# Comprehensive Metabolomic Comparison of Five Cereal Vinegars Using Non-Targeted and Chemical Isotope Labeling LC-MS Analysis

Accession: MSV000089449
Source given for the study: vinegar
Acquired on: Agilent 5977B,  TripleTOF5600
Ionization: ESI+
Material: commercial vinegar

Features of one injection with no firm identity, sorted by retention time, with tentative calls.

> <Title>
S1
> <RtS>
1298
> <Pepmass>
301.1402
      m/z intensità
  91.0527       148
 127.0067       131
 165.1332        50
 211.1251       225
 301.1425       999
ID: Tentative composition C16H22NaO4+.

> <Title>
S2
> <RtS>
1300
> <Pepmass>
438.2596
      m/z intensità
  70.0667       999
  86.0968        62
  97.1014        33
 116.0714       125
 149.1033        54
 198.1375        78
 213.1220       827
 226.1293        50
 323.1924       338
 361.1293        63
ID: Low-mass fragments fit 116.0714 C5H10NO2+, 86.0968 C5H12N+.

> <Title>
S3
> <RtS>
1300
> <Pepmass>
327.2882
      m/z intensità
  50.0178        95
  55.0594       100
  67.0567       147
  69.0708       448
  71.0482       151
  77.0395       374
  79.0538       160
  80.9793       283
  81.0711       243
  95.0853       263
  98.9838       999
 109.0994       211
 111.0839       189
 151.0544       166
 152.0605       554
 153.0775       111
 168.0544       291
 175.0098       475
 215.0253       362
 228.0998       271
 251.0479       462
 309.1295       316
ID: Low-mass fragments fit 95.0853 C7H11+, 81.0711 C6H9+, 79.0538 C6H7+, 77.0395 C6H5+, 69.0708 C5H9+.

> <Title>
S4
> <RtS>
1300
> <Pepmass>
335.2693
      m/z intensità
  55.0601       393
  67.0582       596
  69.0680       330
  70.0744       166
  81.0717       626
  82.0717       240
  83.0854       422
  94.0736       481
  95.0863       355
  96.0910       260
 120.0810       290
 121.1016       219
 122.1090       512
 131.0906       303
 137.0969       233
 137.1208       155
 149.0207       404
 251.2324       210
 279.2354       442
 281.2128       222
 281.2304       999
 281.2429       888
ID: Low-mass fragments fit 137.0969 C9H13O+, 121.1016 C9H13+, 120.0810 C8H10N+, 95.0863 C7H11+, 83.0854 C6H11+. Possible markers: 120.0810 (phenylalanine immonium).

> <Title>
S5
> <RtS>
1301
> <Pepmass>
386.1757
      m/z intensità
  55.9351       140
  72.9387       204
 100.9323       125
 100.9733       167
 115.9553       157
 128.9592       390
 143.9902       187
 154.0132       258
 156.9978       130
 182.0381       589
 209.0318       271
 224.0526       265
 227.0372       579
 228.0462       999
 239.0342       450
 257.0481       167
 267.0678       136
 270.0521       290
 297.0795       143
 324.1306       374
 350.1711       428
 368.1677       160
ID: Losses from the precursor: H2O to 368.1677. Low-mass fragments fit 154.0132 C6H4NO4+.

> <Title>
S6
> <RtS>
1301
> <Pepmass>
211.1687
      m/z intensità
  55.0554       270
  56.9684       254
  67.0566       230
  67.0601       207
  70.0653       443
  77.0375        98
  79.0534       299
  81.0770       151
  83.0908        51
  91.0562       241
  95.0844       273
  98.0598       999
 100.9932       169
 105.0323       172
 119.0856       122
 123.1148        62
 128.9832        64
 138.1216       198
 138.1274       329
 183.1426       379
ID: Low-mass fragments fit 138.1274 C9H16N+, 55.0554 C4H7+.

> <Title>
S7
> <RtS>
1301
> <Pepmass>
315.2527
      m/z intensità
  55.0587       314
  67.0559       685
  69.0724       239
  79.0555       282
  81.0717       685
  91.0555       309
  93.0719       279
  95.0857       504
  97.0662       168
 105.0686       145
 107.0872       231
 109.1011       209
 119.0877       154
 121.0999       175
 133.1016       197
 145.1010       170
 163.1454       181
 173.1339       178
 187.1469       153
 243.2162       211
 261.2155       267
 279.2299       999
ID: Composition C18H35O4+; not identified further. This ion alone may not settle the call. Much of the strong signal is not assigned to this ion.

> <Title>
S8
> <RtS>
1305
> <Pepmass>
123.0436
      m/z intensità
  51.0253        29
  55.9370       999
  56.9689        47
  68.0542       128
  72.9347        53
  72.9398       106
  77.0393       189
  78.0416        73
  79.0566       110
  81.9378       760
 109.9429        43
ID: Tentative composition C7H7O2+. This spectrum alone may not be enough to confirm it. Much of the strong signal is not assigned to this ion.

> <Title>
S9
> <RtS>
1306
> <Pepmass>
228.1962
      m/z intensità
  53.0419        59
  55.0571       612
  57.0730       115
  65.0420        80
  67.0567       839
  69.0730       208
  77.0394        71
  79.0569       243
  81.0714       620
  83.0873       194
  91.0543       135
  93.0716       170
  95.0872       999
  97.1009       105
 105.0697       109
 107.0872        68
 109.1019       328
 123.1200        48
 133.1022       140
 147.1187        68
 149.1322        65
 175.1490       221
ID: Tentative composition C13H26NO2+. This ion alone may not settle the call. Much of the strong signal is not assigned to this ion.

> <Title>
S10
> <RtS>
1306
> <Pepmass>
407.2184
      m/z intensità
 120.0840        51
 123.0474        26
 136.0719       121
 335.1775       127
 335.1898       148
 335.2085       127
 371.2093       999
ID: Tentative formulas, best first: C19H36O7P+, score 0.17.

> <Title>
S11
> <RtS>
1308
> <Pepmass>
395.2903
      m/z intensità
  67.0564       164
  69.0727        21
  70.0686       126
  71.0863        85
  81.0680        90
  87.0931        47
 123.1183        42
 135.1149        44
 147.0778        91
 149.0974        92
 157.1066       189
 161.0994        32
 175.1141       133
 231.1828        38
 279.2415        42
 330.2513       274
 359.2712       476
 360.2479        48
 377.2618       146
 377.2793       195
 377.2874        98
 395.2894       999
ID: Tentative composition C22H39N2O4+.
Possible structures for C22H35NO4 [M+NH4]+ (probability): p-nitrophenyl palmitate, CCCCCCCCCCCCCCCC(=O)Oc1ccc([N+](=O)[O-])cc1 (17%); none of these (83%)
Assigned peaks: 71.0863 C5H11+; 123.1183 C9H15+; 147.0778 C5H11N2O3+; 149.0974 C10H13O+; 359.2712 C22H35N2O2+ loss of 2 H2O; 377.2793 C22H37N2O3+ loss of H2O; 395.2894 C22H39N2O4+ precursor

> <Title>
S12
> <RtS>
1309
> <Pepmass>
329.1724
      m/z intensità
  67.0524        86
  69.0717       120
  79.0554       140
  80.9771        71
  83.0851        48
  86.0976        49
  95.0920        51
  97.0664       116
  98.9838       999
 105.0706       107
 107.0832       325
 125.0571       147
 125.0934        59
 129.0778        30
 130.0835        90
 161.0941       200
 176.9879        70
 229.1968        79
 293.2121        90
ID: Low-mass fragments fit 105.0706 C8H9+, 79.0554 C6H7+.

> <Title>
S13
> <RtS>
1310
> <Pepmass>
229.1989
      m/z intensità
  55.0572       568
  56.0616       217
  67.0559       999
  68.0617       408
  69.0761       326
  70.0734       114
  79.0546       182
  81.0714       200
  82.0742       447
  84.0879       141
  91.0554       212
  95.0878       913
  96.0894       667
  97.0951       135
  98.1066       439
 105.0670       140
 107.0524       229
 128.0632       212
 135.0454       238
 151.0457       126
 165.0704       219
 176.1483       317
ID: Composition C13H26NO2+; not identified further. The selected precursor is its M+1 isotope peak.

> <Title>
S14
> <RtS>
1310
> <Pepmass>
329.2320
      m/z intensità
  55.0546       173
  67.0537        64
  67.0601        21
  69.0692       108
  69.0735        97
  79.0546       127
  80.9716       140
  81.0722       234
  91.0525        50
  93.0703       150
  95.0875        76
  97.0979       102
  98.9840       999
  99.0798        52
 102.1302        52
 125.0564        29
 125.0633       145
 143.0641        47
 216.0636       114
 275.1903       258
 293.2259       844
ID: Tentative composition C18H33O5+. This ion alone may not settle the call. Much of the strong signal is not assigned to this ion.

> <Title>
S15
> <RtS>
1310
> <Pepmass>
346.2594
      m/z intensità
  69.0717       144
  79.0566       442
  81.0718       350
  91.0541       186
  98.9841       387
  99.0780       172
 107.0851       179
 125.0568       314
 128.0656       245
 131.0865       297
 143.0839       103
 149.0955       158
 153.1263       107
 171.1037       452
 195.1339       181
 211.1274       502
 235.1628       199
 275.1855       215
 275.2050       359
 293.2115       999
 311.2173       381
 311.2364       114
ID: Tentative composition C18H36NO5+. Much of the strong signal is not assigned to this ion.

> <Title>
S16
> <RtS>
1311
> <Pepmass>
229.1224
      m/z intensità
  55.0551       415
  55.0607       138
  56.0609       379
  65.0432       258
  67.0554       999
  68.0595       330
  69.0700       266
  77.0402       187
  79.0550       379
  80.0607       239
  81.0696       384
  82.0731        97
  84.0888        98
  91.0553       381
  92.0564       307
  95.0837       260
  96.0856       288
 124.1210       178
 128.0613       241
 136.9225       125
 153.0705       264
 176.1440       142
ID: Tentative composition C15H17O2+.
Assigned peaks: 55.0551 C4H7+; 67.0554 C5H7+; 69.0700 C5H9+; 79.0550 C6H7+; 81.0696 C6H9+; 91.0553 C7H7+; 128.0613 C10H8+•; 153.0705 C12H9+ loss of C3H8O2

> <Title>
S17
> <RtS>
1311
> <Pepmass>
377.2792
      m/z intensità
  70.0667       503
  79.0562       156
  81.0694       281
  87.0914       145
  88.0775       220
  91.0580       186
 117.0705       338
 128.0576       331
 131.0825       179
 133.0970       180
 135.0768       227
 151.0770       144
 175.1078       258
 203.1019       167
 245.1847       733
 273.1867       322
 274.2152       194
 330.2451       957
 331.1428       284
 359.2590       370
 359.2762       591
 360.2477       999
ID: Tentative composition C22H37N2O3+.

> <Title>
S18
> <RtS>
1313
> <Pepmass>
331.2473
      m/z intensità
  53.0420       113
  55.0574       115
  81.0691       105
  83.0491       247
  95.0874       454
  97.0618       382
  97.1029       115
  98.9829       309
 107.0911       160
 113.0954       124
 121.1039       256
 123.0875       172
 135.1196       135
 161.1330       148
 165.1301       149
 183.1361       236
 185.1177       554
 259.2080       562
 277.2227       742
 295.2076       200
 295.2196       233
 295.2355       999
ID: Tentative composition C18H35O5+. Much of the strong signal is not assigned to this ion.

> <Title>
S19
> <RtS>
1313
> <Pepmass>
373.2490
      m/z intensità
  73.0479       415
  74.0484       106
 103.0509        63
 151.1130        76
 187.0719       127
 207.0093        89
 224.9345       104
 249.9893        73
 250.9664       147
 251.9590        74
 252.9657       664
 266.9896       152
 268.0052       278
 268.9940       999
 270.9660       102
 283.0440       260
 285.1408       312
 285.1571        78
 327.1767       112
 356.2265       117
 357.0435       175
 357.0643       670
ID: Tentative composition C22H33N2O3+. A better scan would help confirm this. Much of the strong signal is not assigned to this ion.

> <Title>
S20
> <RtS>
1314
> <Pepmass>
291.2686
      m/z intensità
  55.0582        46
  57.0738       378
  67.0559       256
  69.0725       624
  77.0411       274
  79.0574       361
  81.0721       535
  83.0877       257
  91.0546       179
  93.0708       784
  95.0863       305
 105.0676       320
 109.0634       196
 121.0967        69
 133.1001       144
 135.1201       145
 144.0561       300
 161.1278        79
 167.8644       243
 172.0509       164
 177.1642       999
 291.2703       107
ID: Composition C20H35O+; not identified further. Much of the strong signal is not assigned to this ion.

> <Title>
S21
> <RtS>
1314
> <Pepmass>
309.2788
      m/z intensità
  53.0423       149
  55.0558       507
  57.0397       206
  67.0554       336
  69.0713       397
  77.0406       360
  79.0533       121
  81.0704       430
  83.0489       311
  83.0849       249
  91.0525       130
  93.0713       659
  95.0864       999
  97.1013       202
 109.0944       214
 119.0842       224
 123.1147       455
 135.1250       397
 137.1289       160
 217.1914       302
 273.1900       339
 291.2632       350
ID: Composition C20H37O2+; not identified further.

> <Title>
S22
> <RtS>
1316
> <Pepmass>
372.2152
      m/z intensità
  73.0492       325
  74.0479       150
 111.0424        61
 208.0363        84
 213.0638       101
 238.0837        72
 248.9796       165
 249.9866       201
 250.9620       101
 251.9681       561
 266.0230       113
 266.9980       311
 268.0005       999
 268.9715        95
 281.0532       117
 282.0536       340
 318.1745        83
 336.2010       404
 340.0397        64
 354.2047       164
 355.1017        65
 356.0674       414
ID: Losses from the precursor: H2O to 354.2047.
